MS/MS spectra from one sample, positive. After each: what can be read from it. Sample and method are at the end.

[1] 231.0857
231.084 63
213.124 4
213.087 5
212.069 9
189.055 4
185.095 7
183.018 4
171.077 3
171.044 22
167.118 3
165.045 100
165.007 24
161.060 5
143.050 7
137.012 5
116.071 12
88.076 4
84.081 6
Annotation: Fragments with one fitting formula: 84.081 C5H10N+. Eluted at 53 s.

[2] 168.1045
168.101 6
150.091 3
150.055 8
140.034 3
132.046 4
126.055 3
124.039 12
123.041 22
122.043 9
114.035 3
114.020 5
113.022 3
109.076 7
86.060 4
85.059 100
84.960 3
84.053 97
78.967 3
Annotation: Unassigned. Eluted at 53 s.

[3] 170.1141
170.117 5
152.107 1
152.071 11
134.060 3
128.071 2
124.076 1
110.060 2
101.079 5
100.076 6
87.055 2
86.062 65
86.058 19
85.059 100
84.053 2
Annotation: Not annotated. Eluted at 53 s.

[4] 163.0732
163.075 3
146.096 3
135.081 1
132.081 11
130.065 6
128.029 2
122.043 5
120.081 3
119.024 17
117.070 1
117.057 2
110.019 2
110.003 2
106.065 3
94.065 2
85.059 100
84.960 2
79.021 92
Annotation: No confident match or formula. Eluted at 54 s.

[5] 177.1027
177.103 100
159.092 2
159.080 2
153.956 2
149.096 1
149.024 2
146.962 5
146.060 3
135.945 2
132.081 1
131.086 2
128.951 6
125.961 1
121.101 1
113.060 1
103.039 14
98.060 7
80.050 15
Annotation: Tentatively cotinine, CN1C(=O)CCC1c1cccnc1 or a related isomer (C10H12N2O, [M+H]+). Eluted at 55 s.

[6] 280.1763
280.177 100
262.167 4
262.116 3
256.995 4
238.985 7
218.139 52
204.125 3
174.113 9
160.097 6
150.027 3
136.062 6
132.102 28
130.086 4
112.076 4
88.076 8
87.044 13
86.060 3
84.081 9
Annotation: Tentative formulas, best first: C12H26NO6+, score 0.66. If C12H26NO6+: assigned ions: 218.139 C10H20NO4+, 174.113 C8H16NO3+, 160.097 C7H14NO3+, 132.102 C6H14NO2+, 130.086 C6H12NO2+, 112.076 C6H10NO+, 88.076 C4H10NO+, 87.044 C4H7O2+, 86.060 C4H8NO+, 84.081 C5H10N+. Eluted at 56 s.

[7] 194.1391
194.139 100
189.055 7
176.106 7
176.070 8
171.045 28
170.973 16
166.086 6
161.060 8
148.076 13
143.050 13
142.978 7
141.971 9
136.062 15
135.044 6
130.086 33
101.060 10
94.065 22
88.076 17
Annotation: Tentative composition C8H20NO4+. Eluted at 57 s.

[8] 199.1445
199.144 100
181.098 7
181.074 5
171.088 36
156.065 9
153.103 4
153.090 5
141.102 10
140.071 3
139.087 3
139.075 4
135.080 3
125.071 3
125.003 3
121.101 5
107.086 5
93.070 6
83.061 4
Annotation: Mass differences fit C2H6O to 153.103. Fragments with one fitting formula: 153.103 C8H13N2O+, 141.102 C7H13N2O+, 140.071 C7H10NO2+, 139.087 C7H11N2O+, 125.071 C6H9N2O+, 121.101 C9H13+, 107.086 C8H11+, 93.070 C7H9+, 83.061 C4H7N2+. Eluted at 58 s.

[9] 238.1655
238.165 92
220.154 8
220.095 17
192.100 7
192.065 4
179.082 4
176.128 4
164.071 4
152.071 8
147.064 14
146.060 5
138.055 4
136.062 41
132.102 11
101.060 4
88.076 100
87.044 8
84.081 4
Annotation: C10H24NO5+; most likely C10H23NO5 as [M+H]+. No structure assigned. Eluted at 58 s.
Possible structures for C10H23NO5 [M+H]+ (probability): 0.08 OCCOCCOCCN(CCO)CCO; 0.05 OCCNCCOCCOCCOCCO; 0.87 none of these
Peak assignments: m/z 238.165 C10H24NO5+ (precursor); m/z 220.154 C10H22NO4+ (H2O lost); m/z 176.128 C8H18NO3+ (C2H6O2 lost); m/z 132.102 C6H14NO2+ (C4H10O3 lost); m/z 101.060 C5H9O2+ (C5H15NO3 lost); m/z 88.076 C4H10NO+ (C6H14O4 lost); m/z 87.044 C4H7O2+ (C6H17NO3 lost); m/z 84.081 C5H10N+ (C5H14O5 lost)

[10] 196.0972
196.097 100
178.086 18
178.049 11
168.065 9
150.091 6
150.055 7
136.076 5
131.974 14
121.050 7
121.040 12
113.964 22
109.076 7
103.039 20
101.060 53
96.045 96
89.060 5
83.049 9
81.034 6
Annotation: Tentative composition C10H14NO3+. Eluted at 59 s.
Peak assignments: m/z 196.097 C10H14NO3+ (precursor); m/z 178.086 C10H12NO2+ (H2O lost); m/z 168.065 C8H10NO3+ (C2H4 lost); m/z 150.091 C9H12NO+ (CH2O2 lost); m/z 150.055 C8H8NO2+ (C2H6O lost); m/z 136.076 C8H10NO+ (C2H4O2 lost); m/z 103.039 C4H7O3+ (C6H7N lost); m/z 101.060 C5H9O2+ (C5H5NO lost); m/z 96.045 C5H6NO+ (C5H8O2 lost); m/z 89.060 C4H9O2+ (C6H5NO lost); m/z 83.049 C5H7O+ (C5H7NO2 lost); m/z 81.034 C5H5O+ (C5H9NO2 lost)

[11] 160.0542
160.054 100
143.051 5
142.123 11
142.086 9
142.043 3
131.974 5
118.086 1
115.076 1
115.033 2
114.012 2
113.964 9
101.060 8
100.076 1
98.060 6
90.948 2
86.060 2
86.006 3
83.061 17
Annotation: Mass differences fit H2O to 142.043, CH3NO to 115.033, C2H6O to 114.012. Fragments with one fitting formula: 115.076 C6H11O2+, 101.060 C5H9O2+, 100.076 C5H10NO+, 98.060 C5H8NO+, 86.060 C4H8NO+, 83.061 C4H7N2+. Eluted at 60 s.

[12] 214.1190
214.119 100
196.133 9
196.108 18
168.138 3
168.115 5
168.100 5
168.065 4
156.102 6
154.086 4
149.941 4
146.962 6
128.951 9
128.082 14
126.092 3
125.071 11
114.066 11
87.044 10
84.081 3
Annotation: C9H16N3O3+; most likely C9H15N3O3 as [M+H]+. No structure assigned. Eluted at 60 s.
Peak assignments: m/z 214.119 C9H16N3O3+ (precursor); m/z 196.108 C9H14N3O2+ (H2O lost); m/z 168.065 C8H10NO3+ (CH6N2 lost); m/z 156.102 C8H14NO2+ (CH2N2O lost); m/z 154.086 C8H12NO2+ (CH4N2O lost); m/z 128.082 C5H10N3O+ (C4H6O2 lost); m/z 126.092 C7H12NO+ (C2H4N2O2 lost); m/z 125.071 C6H9N2O+ (C3H7NO2 lost); m/z 114.066 C4H8N3O+ (C5H8O2 lost); m/z 87.044 C4H7O2+ (C5H9N3O lost); m/z 84.081 C5H10N+ (C4H6N2O3 lost)

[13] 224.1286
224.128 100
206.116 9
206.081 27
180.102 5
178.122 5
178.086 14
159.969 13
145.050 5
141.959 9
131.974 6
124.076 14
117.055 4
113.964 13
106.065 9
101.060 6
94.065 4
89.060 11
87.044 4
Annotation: Ion formula C12H18NO3+; adduct and structure open. A better scan would help confirm this. Eluted at 60 s.

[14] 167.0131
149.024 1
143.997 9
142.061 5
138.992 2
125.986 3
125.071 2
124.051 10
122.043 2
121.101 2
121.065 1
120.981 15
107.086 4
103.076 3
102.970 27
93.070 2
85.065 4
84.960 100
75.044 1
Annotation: Likely inorganic or metal-containing ion. A better scan would help confirm this. Eluted at 61 s.

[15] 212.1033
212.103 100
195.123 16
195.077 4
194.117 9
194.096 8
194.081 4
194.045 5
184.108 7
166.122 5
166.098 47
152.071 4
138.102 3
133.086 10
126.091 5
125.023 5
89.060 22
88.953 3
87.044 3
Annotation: C9H14N3O3+; most likely C9H13N3O3 as [M+H]+. No structure assigned. Eluted at 63 s.
Peak assignments: m/z 212.103 C9H14N3O3+ (precursor); m/z 195.077 C9H11N2O3+ (NH3 lost); m/z 184.108 C8H14N3O2+ (CO lost); m/z 166.098 C8H12N3O+ (CH2O2 lost); m/z 152.071 C8H10NO2+ (CH4N2O lost); m/z 138.102 C7H12N3+ (C2H2O3 lost); m/z 126.091 C7H12NO+ (C2H2N2O2 lost); m/z 125.023 C6H5O3+ (C3H9N3 lost); m/z 89.060 C4H9O2+ (C5H5N3O lost); m/z 87.044 C4H7O2+ (C5H7N3O lost)

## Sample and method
Source given for the study: environmental samples
Mass spectrometer: Q Exactive
Preparation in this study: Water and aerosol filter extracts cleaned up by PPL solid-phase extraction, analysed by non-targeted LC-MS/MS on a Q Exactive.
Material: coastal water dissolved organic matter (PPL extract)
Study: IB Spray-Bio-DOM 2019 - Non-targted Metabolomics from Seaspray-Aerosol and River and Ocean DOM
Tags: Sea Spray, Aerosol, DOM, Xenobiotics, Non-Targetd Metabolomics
